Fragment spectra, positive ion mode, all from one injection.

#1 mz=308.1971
MZ=70.0653|INT=9 "C4H8N+"
MZ=72.0445|INT=4 "C3H6NO+"
MZ=72.0809|INT=10 "C4H10N+"
MZ=84.0796|INT=5 "C5H10N+"
MZ=86.0952|INT=12 "C5H12N+"
MZ=100.0713|INT=31
MZ=112.0715|INT=3
MZ=114.0880|INT=13
MZ=121.0258|INT=43 "C5H3N3O+•"
MZ=146.0601|INT=3 "C9H8NO+"
MZ=171.1492|INT=4 "C9H19N2O+"
MZ=176.0567|INT=11 "C9H8N2O2+•"
MZ=177.1021|INT=3 "C10H13N2O+"
MZ=178.0863|INT=56 "C10H12NO2+"
MZ=188.1757|INT=4 "C9H22N3O+"
MZ=192.1018|INT=3 "C11H14NO2+"
MZ=195.1129|INT=15 "C10H15N2O2+"
MZ=308.1969|INT=100 "C16H26N3O3+ precursor"
Which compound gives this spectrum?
C16H26N3O3+; most likely C16H25N3O3 as [M+H]+. No structure assigned. (p = 0.78). Retention 7.4 min.

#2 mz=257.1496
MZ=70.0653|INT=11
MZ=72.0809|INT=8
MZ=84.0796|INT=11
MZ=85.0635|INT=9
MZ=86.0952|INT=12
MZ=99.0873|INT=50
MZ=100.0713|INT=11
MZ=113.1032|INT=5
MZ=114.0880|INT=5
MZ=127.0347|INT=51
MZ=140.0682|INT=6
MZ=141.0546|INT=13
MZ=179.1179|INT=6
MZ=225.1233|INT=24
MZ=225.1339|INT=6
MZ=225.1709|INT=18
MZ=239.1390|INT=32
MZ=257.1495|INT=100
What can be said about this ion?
Composition C12H21N2O4+; not identified further. This ion alone may not settle the call. Retention 7.2 min.

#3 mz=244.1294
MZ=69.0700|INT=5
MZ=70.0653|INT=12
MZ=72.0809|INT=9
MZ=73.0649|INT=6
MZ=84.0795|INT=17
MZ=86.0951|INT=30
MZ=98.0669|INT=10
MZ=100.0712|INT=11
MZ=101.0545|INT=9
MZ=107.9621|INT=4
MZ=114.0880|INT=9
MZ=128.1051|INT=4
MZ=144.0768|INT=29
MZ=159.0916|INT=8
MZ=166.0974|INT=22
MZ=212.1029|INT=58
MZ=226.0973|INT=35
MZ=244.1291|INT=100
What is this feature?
Precursor loses CH4O to 212.1029. Small ions: 73.0649 C4H9O+, 72.0809 C4H10N+, 70.0653 C4H8N+, 69.0700 C5H9+. Possible markers: 70.0653 (proline immonium). Retention 7.2 min.

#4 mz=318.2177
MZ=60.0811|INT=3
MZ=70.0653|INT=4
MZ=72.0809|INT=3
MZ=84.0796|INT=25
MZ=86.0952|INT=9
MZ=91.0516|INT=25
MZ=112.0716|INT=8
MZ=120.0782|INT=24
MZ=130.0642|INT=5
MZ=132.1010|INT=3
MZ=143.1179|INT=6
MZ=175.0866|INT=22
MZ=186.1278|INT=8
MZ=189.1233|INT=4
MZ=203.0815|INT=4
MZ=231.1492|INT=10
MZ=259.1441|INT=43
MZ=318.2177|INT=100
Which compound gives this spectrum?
Precursor loses C3H9N to 259.1441. Small ions: 132.1010 C6H14NO2+, 130.0642 C9H8N+, 72.0809 C4H10N+, 70.0653 C4H8N+. Retention 7.4 min.

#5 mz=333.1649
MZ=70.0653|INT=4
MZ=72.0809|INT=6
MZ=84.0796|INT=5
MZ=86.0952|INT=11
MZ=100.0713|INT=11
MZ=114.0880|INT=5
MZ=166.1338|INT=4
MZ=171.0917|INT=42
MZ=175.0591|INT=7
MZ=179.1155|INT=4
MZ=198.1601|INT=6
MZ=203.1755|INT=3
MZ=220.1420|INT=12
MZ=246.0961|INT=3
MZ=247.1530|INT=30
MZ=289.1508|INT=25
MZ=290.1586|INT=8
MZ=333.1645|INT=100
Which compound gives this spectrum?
Precursor loses HNCO to 290.1586. Small ions: 72.0809 C4H10N+, 70.0653 C4H8N+. Retention 7.2 min.

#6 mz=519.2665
MZ=60.0447|INT=7 "C2H6NO+"
MZ=70.0653|INT=14 "C4H8N+"
MZ=72.0809|INT=20 "C4H10N+"
MZ=84.0432|INT=11 "C4H6NO+"
MZ=96.0409|INT=7
MZ=98.0558|INT=6
MZ=116.0672|INT=100
MZ=126.0531|INT=23 "C4H6N4O+•"
MZ=128.1051|INT=8
MZ=138.0550|INT=20 "C7H8NO2+"
MZ=144.0656|INT=22 "C6H10NO3+"
MZ=168.0655|INT=5 "C8H10NO3+"
MZ=173.1285|INT=10 "C8H17N2O2+"
MZ=186.0761|INT=21 "C8H12NO4+"
MZ=201.1234|INT=26 "C9H17N2O3+"
MZ=204.0867|INT=22 "C8H14NO5+"
MZ=217.1182|INT=5 "C9H17N2O4+"
MZ=316.1866|INT=6
What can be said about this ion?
C22H39N4O10+; most likely C22H38N4O10 as [M+H]+. No structure assigned. Class: Carboxylic acids and derivatives. (p = 0.97). Retention 7.4 min.

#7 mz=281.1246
MZ=70.0653|INT=100 "C4H8N+"
MZ=72.0809|INT=17 "C4H10N+"
MZ=84.0796|INT=22 "C5H10N+"
MZ=86.0952|INT=35 "C5H12N+"
MZ=100.0713|INT=26
MZ=109.0357|INT=11
MZ=114.0881|INT=12
MZ=124.0376|INT=16 "C4H4N4O+•"
MZ=178.0975|INT=68 "C9H12N3O+"
MZ=193.0972|INT=40 "C10H13N2O2+ (C2H4N2O2 lost)"
MZ=204.0769|INT=12 "C10H10N3O2+ (C2H7NO2 lost)"
MZ=206.0925|INT=52 "C10H12N3O2+ (C2H5NO2 lost)"
MZ=221.0921|INT=66 "C11H13N2O3+ (CH4N2O lost)"
MZ=221.1031|INT=19 "C10H13N4O2+ (C2H4O2 lost)"
MZ=232.0718|INT=20 "C11H10N3O3+ (CH7NO lost)"
MZ=236.1030|INT=17 "C11H14N3O3+ (CH3NO lost)"
MZ=249.0983|INT=83 "C11H13N4O3+ (CH4O lost)"
MZ=264.0979|INT=12
What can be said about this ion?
C12H17N4O4+; most likely C12H16N4O4 as [M+H]+. No structure assigned. (p = 0.83). Retention 7.3 min.

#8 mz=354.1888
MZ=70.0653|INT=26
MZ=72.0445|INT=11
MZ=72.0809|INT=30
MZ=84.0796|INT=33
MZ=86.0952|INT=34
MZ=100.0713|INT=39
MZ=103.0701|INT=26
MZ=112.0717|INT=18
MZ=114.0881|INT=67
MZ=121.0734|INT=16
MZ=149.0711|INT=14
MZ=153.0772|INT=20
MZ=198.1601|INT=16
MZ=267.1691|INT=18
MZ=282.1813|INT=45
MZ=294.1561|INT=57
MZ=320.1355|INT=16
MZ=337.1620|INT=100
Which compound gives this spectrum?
Precursor loses NH3 to 337.1620. Small ions: 72.0809 C4H10N+, 72.0445 C3H6NO+, 70.0653 C4H8N+. Possible markers: 70.0653 (proline immonium). Retention 7.3 min.

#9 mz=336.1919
MZ=70.0653|INT=2
MZ=72.0445|INT=5 "C3H6NO+"
MZ=72.0809|INT=34 "C4H10N+"
MZ=84.0795|INT=5 "C5H10N+"
MZ=86.0952|INT=6 "C5H12N+"
MZ=100.0713|INT=100
MZ=117.0988|INT=9
MZ=149.0234|INT=6 "C8H5O3+"
MZ=160.0393|INT=4 "C9H6NO2+"
MZ=171.1491|INT=20 "C9H19N2O+"
MZ=174.0549|INT=8 "C10H8NO2+"
MZ=188.1757|INT=48 "C9H22N3O+"
MZ=202.0862|INT=2
MZ=318.1813|INT=3
MZ=336.1918|INT=34 "C17H26N3O4+ precursor"
What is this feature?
Tentative composition C17H26N3O4+. (p = 0.63). Retention 7.4 min.

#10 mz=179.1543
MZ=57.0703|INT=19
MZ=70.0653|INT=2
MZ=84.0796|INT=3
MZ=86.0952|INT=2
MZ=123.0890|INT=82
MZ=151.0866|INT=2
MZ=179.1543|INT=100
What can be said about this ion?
Tentative composition C11H19N2+. The call may need more than this one scan. Retention 7.2 min.

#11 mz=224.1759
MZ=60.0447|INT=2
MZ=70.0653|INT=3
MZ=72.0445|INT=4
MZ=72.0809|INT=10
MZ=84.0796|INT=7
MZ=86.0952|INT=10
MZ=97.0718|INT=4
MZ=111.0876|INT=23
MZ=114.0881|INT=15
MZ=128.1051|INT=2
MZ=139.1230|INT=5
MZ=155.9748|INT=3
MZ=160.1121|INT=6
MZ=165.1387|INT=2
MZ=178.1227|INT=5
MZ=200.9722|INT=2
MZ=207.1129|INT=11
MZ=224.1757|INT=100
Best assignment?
Tentative composition C12H22N3O+. This ion alone may not settle the call. Retention 7.3 min.

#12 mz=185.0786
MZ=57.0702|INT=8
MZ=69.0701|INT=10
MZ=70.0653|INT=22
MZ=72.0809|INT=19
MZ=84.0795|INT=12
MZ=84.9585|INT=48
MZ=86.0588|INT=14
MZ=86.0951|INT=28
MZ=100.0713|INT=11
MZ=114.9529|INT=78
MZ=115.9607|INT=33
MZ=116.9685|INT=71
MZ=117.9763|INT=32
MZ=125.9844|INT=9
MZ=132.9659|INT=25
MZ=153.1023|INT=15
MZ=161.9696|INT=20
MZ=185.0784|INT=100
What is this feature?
No confident match or formula. Retention 7.3 min.

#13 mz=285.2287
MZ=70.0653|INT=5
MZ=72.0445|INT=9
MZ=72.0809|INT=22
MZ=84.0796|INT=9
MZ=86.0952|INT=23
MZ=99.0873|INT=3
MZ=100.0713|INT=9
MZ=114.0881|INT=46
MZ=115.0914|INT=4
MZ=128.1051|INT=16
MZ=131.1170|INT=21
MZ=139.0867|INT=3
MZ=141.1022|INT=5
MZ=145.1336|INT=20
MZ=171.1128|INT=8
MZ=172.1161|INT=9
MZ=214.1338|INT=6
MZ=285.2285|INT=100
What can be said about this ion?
Small ions: 141.1022 C7H13N2O+, 131.1170 C6H15N2O+, 72.0809 C4H10N+, 72.0445 C3H6NO+, 70.0653 C4H8N+. Retention 7.2 min.

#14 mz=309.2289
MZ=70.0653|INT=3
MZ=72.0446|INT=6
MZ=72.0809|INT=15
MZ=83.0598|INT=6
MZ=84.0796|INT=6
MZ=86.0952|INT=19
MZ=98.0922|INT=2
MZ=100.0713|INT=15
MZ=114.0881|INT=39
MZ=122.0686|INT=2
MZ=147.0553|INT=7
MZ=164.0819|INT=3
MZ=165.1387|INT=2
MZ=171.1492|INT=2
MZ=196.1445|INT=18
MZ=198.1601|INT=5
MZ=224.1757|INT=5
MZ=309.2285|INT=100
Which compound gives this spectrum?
Small ions: 83.0598 C4H7N2+, 72.0809 C4H10N+, 72.0446 C3H6NO+, 70.0653 C4H8N+. Retention 7.3 min.

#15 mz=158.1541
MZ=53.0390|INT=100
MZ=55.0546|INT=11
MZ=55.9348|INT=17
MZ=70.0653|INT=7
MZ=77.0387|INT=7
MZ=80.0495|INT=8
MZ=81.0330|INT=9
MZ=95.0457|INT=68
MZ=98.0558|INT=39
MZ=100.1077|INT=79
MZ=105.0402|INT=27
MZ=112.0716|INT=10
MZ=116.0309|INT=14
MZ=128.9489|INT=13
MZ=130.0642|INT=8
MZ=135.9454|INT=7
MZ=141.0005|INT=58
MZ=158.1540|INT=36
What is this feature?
Tentative composition C9H20NO+. Some main peaks are unassigned, so the spectrum may be mixed. Retention 7.3 min.

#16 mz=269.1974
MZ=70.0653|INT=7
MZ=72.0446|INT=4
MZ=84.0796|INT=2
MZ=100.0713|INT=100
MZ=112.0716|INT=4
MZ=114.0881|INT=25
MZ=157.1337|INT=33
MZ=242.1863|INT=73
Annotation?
Precursor loses HCN to 242.1863. Small ions: 70.0653 C4H8N+. Retention 7.3 min.

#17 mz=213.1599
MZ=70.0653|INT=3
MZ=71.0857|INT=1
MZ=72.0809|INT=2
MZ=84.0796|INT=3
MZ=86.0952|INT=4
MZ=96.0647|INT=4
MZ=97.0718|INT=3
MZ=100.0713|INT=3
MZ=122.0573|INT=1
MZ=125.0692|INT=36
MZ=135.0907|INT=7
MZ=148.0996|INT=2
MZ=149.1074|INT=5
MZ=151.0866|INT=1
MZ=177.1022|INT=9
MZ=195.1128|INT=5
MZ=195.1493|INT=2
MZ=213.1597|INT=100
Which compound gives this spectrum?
Tentative composition C11H21N2O2+. Retention 7.3 min.

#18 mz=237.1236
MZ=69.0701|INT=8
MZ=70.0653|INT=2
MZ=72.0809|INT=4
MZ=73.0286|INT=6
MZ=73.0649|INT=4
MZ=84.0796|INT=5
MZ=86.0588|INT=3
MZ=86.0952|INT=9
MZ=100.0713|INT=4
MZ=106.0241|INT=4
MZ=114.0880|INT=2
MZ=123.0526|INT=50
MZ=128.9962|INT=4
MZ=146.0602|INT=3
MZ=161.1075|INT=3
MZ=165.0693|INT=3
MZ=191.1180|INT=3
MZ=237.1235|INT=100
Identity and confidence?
Tentative composition C12H17N2O3+. Retention 7.3 min.

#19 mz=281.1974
MZ=70.0653|INT=12 "C4H8N+"
MZ=72.0809|INT=13 "C4H10N+"
MZ=84.0796|INT=10 "C5H10N+"
MZ=86.0952|INT=13 "C5H12N+"
MZ=97.0354|INT=6
MZ=100.0713|INT=11
MZ=108.0760|INT=8
MZ=110.0924|INT=7
MZ=114.0881|INT=19
MZ=123.0526|INT=8
MZ=136.0619|INT=39 "C7H8N2O+•"
MZ=151.0867|INT=28 "C8H11N2O+"
MZ=162.0411|INT=28
MZ=163.0866|INT=9 "C9H11N2O+"
MZ=205.1336|INT=45 "C12H17N2O+ (C2H8N2O lost)"
MZ=222.1601|INT=12 "C12H20N3O+ (C2H5NO lost)"
MZ=264.1706|INT=13 "C14H22N3O2+ (NH3 lost)"
MZ=281.1973|INT=100 "C14H25N4O2+ precursor"
What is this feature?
C14H25N4O2+; most likely C14H24N4O2 as [M+H]+. No structure assigned. (p = 0.70). Retention 7.4 min.

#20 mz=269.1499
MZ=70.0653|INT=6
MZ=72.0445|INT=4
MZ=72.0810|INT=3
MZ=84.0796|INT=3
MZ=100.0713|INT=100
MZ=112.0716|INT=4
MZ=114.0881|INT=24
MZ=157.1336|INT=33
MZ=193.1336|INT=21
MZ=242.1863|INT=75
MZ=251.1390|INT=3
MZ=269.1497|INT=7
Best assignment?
Composition C13H21N2O4+; not identified further. This scan alone may not settle the call. Some main peaks are unassigned, so the spectrum may be mixed. Retention 7.4 min.

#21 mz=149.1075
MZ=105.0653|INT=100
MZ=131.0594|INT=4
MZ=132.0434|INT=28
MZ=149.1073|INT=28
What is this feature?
Tentative composition C9H13N2+. May be an in-source fragment. Some main peaks are unassigned, so the spectrum may be mixed. Retention 7.4 min.

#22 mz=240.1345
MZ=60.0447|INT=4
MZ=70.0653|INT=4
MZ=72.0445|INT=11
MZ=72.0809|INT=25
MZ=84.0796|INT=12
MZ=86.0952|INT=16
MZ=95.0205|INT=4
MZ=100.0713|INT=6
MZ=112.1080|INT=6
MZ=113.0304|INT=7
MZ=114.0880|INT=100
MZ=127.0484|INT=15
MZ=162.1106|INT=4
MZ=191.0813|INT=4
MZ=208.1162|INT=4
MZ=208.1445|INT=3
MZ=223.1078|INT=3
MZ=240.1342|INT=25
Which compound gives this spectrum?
Small ions: 72.0809 C4H10N+, 72.0445 C3H6NO+. Retention 7.3 min.

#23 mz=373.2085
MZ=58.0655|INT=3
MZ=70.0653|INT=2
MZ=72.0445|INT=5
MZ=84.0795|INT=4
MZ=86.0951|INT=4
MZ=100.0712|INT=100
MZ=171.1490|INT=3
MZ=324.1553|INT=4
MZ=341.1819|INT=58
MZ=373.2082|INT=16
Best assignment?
Precursor loses CH4O to 341.1819. Small ions: 72.0445 C3H6NO+. Retention 7.2 min.

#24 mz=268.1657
MZ=70.0653|INT=12 "C4H8N+"
MZ=72.0810|INT=29 "C4H10N+"
MZ=84.0796|INT=13 "C5H10N+"
MZ=86.0952|INT=40 "C5H12N+"
MZ=97.0718|INT=7
MZ=100.0713|INT=18
MZ=114.0881|INT=32
MZ=129.1004|INT=19
MZ=149.1075|INT=18 "C9H13N2+"
MZ=155.1179|INT=14 "C8H15N2O+"
MZ=165.1387|INT=22 "C10H17N2+"
MZ=183.1493|INT=11 "C10H19N2O+ (C3H3NO2 lost)"
MZ=208.1446|INT=10 "C11H18N3O+ (C2H4O2 lost)"
MZ=209.1114|INT=15
MZ=209.1285|INT=18 "C11H17N2O2+ (C2H5NO lost)"
MZ=226.1380|INT=9
MZ=250.1551|INT=11
MZ=268.1657|INT=100 "C13H22N3O3+ precursor"
Which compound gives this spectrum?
Tentative composition C13H22N3O3+. (p = 0.57). Retention 7.3 min.

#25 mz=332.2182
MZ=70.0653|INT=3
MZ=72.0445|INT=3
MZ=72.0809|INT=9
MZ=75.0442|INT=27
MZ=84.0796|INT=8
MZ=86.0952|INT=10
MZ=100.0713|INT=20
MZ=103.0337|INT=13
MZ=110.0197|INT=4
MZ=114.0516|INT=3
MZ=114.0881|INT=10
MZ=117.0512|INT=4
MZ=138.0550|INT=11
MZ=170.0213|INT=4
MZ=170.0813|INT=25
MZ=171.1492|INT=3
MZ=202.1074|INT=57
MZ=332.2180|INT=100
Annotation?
Small ions: 75.0442 C3H7O2+, 72.0809 C4H10N+, 70.0653 C4H8N+. Retention 7.3 min.

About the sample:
Sample origin: Caenorhabditis elegans
MS platform: Q Exactive HF
Sample: method: positive ion mode; material: spent medium (exo-metabolome); genotype: cest-33 mutant
Dataset: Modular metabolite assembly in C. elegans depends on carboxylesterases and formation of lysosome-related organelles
